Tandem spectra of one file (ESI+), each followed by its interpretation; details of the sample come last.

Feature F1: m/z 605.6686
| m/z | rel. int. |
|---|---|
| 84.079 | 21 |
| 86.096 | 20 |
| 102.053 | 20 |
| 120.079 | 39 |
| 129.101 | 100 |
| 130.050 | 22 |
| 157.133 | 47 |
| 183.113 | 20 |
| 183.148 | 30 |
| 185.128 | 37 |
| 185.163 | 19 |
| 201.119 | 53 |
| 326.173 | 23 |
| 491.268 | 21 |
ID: Small ions: 130.050 C5H8NO3+, 86.096 C5H12N+. Commonly read as 86.096 (leucine or isoleucine immonium), though other structures fit. Eluted at 5.2 min.

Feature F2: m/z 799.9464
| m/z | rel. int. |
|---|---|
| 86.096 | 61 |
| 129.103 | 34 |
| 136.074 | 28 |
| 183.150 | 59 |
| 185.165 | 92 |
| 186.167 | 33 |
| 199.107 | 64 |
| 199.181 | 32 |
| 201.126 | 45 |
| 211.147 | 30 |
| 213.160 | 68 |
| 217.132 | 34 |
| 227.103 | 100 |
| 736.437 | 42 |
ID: Small ions: 86.096 C5H12N+. Commonly read as 86.096 (leucine or isoleucine immonium), though other structures fit. Eluted at 6.1 min.

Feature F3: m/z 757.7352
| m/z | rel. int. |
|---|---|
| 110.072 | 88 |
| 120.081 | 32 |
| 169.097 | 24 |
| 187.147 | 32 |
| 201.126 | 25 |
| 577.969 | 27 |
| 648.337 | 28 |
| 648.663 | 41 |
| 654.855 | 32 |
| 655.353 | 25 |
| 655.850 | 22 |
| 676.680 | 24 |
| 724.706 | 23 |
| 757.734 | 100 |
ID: Not annotated. Eluted at 5.9 min.

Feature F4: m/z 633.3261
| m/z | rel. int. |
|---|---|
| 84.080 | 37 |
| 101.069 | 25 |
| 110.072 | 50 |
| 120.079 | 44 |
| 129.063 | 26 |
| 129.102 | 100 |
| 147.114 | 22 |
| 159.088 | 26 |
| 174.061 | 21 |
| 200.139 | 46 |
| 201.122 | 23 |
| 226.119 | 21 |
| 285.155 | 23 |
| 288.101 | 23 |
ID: Small ions: 84.080 C5H10N+. Commonly read as 84.080 (lysine or pipecolate immonium), though other structures fit. Eluted at 5.2 min.

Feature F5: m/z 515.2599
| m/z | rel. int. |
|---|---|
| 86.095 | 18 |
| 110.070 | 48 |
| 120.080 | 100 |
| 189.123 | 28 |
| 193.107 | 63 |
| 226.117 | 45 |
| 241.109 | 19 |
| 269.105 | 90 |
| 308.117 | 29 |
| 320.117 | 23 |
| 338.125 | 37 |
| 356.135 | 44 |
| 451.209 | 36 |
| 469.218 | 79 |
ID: Neutral losses: C2H6O to 469.218. Small ions: 86.095 C5H12N+. Commonly read as 86.095 (leucine or isoleucine immonium), though other structures fit. Eluted at 5.4 min.

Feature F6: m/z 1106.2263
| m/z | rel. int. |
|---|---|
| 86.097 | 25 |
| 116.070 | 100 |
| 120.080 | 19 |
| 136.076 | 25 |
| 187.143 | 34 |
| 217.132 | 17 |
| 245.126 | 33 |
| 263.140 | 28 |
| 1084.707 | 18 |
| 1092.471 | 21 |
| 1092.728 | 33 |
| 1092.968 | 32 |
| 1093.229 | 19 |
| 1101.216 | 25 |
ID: Small ions: 116.070 C5H10NO2+, 86.097 C5H12N+. Commonly read as 86.097 (leucine or isoleucine immonium), though other structures fit. Eluted at 6.2 min.

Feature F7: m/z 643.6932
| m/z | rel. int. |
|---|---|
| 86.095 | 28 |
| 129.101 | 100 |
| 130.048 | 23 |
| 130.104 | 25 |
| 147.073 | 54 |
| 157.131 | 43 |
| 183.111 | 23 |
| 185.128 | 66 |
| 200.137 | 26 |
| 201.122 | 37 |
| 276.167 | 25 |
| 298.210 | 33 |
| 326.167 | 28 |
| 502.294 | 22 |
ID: Small ions: 86.095 C5H12N+. Commonly read as 86.095 (leucine or isoleucine immonium), though other structures fit. Eluted at 5.4 min.

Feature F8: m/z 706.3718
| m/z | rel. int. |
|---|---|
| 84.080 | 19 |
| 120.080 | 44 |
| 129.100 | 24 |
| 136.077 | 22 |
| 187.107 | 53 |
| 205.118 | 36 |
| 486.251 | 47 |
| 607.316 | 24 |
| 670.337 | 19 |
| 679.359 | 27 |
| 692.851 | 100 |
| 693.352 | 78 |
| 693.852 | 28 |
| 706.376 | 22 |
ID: Neutral losses: HCN to 679.359. Small ions: 84.080 C5H10N+. Commonly read as 84.080 (lysine or pipecolate immonium), though other structures fit. Eluted at 5.5 min.

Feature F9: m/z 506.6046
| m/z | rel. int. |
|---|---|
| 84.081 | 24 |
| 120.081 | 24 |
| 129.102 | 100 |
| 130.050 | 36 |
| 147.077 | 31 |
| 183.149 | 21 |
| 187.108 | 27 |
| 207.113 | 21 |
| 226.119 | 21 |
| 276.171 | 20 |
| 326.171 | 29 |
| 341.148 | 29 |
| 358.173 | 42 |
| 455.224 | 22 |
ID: Small ions: 84.081 C5H10N+. Commonly read as 84.081 (lysine or pipecolate immonium), though other structures fit. Eluted at 4.8 min.

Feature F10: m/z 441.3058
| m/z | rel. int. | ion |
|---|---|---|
| 86.096 | 14 | C5H12N+ |
| 116.070 | 34 | C5H10NO2+ |
| 117.073 | 3 |  |
| 185.165 | 100 | C10H21N2O+ |
| 186.168 | 9 |  |
| 213.160 | 54 | C11H21N2O2+ |
| 214.163 | 7 |  |
| 229.154 | 27 | C11H21N2O3+ |
| 230.156 | 4 |  |
| 326.243 | 3 |  |
ID: Likely formula C22H40N4O5 ([M+H]+, ion C22H41N4O5+). This scan alone may not settle the call. Estimated probability 0.93. Eluted at 5.1 min.

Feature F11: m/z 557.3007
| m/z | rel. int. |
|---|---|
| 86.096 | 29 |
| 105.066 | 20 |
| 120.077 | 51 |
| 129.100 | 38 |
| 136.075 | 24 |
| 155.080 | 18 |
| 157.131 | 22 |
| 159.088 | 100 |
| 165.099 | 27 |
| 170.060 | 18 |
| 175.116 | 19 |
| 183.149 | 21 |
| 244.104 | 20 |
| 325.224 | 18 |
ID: Small ions: 86.096 C5H12N+. Commonly read as 86.096 (leucine or isoleucine immonium), though other structures fit. Eluted at 5.3 min.

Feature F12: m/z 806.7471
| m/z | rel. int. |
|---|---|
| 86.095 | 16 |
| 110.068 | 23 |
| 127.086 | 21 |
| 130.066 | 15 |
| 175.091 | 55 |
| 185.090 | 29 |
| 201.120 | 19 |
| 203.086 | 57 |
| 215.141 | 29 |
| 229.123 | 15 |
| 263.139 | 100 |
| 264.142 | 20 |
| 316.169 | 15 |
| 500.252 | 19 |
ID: Small ions: 130.066 C9H8N+. Commonly read as 130.066 (indole methylene), though other structures fit. Eluted at 5.5 min.

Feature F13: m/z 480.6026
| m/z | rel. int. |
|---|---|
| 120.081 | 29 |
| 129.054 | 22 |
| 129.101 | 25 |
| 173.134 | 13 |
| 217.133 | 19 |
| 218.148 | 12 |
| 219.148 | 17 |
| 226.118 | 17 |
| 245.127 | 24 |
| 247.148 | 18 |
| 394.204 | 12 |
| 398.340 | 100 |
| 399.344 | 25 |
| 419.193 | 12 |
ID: No confident match or formula. Eluted at 5.9 min.

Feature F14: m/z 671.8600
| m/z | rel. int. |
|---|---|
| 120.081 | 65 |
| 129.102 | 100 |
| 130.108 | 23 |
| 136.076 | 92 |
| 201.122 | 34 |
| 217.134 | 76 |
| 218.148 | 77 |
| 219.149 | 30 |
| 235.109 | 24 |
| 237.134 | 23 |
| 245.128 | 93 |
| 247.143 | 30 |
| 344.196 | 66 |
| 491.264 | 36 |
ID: Unassigned. Eluted at 6.1 min.

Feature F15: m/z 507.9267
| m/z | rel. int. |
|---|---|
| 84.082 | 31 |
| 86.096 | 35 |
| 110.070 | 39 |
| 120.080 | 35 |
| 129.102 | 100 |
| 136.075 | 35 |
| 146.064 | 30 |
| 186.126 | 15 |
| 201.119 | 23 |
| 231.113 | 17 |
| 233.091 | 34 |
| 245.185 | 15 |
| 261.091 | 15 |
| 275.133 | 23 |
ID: Small ions: 86.096 C5H12N+, 84.082 C5H10N+. Commonly read as 86.096 (leucine or isoleucine immonium), 84.082 (lysine or pipecolate immonium), though other structures fit. Eluted at 5.2 min.

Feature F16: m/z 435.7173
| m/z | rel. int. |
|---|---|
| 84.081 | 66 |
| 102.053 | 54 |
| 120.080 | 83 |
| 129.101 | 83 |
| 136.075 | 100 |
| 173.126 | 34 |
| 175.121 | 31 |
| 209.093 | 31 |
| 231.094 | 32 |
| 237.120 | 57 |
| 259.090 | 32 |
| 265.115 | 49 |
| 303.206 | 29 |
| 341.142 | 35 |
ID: Small ions: 84.081 C5H10N+. Commonly read as 84.081 (lysine or pipecolate immonium), though other structures fit. Eluted at 4.9 min.

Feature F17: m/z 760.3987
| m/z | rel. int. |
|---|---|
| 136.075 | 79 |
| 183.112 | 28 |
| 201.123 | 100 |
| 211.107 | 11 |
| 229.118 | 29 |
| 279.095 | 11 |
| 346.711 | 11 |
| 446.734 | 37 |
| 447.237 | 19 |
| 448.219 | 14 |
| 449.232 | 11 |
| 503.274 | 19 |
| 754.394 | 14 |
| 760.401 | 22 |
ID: Unknown. Eluted at 5.2 min.

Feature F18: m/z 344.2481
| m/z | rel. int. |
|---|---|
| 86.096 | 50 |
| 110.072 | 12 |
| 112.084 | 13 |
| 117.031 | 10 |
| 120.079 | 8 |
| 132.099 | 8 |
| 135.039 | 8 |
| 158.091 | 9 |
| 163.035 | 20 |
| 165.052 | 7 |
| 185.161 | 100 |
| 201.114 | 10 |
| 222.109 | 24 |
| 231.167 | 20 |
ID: Small ions: 86.096 C5H12N+. Commonly read as 86.096 (leucine or isoleucine immonium), though other structures fit. Eluted at 4.9 min.

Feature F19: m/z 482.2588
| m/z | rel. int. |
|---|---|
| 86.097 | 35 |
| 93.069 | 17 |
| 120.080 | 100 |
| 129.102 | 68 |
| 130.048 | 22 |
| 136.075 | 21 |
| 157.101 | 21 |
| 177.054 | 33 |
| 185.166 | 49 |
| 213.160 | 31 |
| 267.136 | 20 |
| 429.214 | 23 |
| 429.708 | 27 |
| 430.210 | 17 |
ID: Small ions: 86.097 C5H12N+. Commonly read as 86.097 (leucine or isoleucine immonium), though other structures fit. Eluted at 4.7 min.

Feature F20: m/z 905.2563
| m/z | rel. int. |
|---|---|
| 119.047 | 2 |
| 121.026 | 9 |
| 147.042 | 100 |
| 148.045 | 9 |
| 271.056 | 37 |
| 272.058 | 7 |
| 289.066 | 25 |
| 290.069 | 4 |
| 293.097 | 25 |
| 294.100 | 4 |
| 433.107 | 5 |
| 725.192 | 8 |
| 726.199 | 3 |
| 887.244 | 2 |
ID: Ion formula probably C42H47O22+. What was isolated is the M+2 isotope of that ion. Eluted at 4.9 min.

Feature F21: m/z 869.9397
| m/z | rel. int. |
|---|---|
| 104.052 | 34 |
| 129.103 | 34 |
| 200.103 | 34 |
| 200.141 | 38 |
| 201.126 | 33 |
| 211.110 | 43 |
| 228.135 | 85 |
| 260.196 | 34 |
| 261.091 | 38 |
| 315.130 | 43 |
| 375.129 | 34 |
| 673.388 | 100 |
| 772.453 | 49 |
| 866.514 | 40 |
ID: Unknown. Eluted at 6.1 min.

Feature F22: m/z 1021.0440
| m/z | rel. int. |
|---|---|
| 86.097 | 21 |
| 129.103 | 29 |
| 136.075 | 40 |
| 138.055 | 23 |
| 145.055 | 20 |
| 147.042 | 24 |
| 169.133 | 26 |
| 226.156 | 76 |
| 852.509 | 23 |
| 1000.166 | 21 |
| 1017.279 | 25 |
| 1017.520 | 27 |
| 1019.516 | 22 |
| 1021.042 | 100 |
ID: Small ions: 86.097 C5H12N+. Commonly read as 86.097 (leucine or isoleucine immonium), though other structures fit. Eluted at 5.8 min.

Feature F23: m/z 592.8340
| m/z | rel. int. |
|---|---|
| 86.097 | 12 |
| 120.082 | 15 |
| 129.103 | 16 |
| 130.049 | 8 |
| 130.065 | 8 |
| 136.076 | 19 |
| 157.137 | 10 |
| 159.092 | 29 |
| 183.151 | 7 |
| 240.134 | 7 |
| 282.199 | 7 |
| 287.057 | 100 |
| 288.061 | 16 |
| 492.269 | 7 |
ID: Small ions: 86.097 C5H12N+. Eluted at 5.2 min.

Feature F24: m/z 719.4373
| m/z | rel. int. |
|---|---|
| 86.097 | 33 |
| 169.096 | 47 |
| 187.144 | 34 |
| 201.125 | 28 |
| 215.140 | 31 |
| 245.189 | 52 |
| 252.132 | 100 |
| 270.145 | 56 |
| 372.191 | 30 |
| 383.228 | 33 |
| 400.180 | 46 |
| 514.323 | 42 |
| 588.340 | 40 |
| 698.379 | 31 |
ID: Small ions: 86.097 C5H12N+. Commonly read as 86.097 (leucine or isoleucine immonium), though other structures fit. Eluted at 5.8 min.

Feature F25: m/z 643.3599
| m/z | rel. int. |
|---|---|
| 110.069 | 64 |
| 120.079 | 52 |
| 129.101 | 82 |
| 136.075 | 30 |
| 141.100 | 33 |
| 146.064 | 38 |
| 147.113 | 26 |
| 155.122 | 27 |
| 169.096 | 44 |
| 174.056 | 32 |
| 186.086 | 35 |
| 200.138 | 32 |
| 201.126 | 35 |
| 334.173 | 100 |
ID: Not annotated. Eluted at 5.5 min.

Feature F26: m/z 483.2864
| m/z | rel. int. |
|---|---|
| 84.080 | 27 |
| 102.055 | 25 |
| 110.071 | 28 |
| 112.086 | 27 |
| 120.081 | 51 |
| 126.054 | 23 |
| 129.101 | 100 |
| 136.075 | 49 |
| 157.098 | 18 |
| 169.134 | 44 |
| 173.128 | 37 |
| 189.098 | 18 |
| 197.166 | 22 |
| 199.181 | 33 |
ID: Small ions: 102.055 C4H8NO2+, 84.080 C5H10N+. Commonly read as 84.080 (lysine or pipecolate immonium), though other structures fit. Eluted at 4.8 min.

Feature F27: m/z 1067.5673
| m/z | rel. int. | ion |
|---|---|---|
| 169.095 | 17 |  |
| 230.113 | 100 |  |
| 362.170 | 20 |  |
| 383.330 | 25 | C27H43O+ |
| 433.205 | 26 | C20H33O10+ |
| 528.288 | 18 |  |
| 546.290 | 20 |  |
| 659.380 | 34 | C30H59O15+ |
| 660.381 | 18 |  |
| 806.440 | 34 |  |
| 807.437 | 16 | C39H67O17+ |
| 952.516 | 17 |  |
| 953.019 | 18 |  |
| 1067.566 | 84 | precursor |
ID: Likely formula C51H86O23 ([M+H]+, ion C51H87O23+). Class: Steroids and steroid derivatives. This scan alone may not settle the call. Estimated probability 0.76. Eluted at 5.7 min.

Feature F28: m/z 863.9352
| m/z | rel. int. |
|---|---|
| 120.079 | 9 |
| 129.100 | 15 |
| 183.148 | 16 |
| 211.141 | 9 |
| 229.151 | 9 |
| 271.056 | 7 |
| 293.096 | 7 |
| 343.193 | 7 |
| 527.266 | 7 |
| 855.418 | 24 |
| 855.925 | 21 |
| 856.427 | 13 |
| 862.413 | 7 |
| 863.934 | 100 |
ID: Unassigned. Eluted at 5.3 min.

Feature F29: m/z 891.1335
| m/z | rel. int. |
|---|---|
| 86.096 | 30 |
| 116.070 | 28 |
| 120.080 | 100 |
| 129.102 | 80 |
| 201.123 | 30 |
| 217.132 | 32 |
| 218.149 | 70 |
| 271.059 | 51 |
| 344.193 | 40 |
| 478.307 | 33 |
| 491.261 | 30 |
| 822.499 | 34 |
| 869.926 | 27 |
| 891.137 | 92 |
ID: Small ions: 116.070 C5H10NO2+, 86.096 C5H12N+. Commonly read as 86.096 (leucine or isoleucine immonium), though other structures fit. Eluted at 6.2 min.

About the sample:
Organism: Solanum tuberosum
MS platform: maXis Impact
Material: potato tuber
Strain: All Red
Method: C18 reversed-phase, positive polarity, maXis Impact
Flesh color: Red
Treatment: Steamed
Project: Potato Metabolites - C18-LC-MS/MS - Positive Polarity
Keywords: Potato metabolites
